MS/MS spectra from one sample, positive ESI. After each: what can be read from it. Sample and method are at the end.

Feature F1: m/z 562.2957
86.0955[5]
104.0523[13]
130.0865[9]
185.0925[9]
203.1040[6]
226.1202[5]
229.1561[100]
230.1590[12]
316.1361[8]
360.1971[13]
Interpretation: Fragment formulas: 185.0925 C8H13N2O3+, 104.0523 C4H10NS+. Likely formula C24H43N5O8S ([M+H]+, ion C24H44N5O8S+). Estimated probability 0.88. Retention 2.5 min.

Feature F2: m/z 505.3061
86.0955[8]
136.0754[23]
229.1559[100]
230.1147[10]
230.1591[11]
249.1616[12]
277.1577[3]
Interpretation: Fragments: 136.0754 C8H10NO+, 86.0955 C5H12N+. Tentatively CCC(C)C(NC(=O)C1CCCN1C(=O)C(NC(=O)C(N)Cc1ccc(O)cc1)C(C)CC)C(=O)O or a related isomer (C26H40N4O6, [M+H]+). Class: Polypeptides. Estimated probability 0.53. Retention 2.6 min.
Chance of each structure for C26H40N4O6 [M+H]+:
- CCC(C)C(NC(=O)C1CCCN1C(=O)C(NC(=O)C(N)Cc1ccc(O)cc1)C(C)CC)C(=O)O, p=0.38
- CCC(C)C(NC(=O)C1CCCN1C(=O)C(CC(C)C)NC(=O)C(N)Cc1ccc(O)cc1)C(=O)O (in silico), p=0.03
- CCC(C)C(NC(=O)C(N)Cc1ccc(O)cc1)C(=O)N1CCCC1C(=O)NC(CC(C)C)C(=O)O (in silico), p=0.03
- not listed, p=0.56

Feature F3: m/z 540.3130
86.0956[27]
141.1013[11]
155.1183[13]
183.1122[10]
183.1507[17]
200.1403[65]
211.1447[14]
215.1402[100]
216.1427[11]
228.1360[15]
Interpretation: By mass alone: 86.0956 C5H12N+. Possible markers: 86.0956 (leucine or isoleucine immonium). Retention 2.6 min.

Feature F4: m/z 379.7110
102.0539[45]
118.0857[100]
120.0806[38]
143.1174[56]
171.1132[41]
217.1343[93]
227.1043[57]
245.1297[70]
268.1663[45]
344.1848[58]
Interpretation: By mass alone: 120.0806 C8H10N+, 118.0857 C5H12NO2+, 102.0539 C4H8NO2+. Possible markers: 120.0806 (phenylalanine immonium). Retention 2.6 min.

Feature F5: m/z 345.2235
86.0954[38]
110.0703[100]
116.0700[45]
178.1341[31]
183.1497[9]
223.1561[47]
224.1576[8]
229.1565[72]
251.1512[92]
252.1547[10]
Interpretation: Reads as magnesium adduct ion (MgC13H34N2O5Na+). Estimated probability 0.51. Retention 2.6 min.

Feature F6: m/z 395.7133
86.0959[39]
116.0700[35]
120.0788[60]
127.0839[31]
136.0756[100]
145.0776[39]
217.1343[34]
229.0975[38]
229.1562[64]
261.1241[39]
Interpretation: By mass alone: 116.0700 C5H10NO2+, 86.0959 C5H12N+. Possible markers: 86.0959 (leucine or isoleucine immonium). Retention 2.7 min.

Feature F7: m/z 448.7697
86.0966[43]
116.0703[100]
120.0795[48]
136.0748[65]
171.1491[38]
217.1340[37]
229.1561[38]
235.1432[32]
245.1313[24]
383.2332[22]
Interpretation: By mass alone: 116.0703 C5H10NO2+, 86.0966 C5H12N+. Possible markers: 86.0966 (leucine or isoleucine immonium). Retention 2.7 min.

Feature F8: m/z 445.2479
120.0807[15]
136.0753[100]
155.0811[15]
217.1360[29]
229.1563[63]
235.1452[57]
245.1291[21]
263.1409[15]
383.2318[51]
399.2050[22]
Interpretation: Neutral losses: C2H6O to 399.2050. By mass alone: 120.0807 C8H10N+. Retention 2.8 min.

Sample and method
Organism: Escherichia coli
Acquired on: maXis 4G
Medium: tryptic soy broth
Extract: solid-phase extraction, methanol eluate
Material: culture supernatant
Project: AMG Bloom Attack
Keywords: bacteria, cultures, bloom
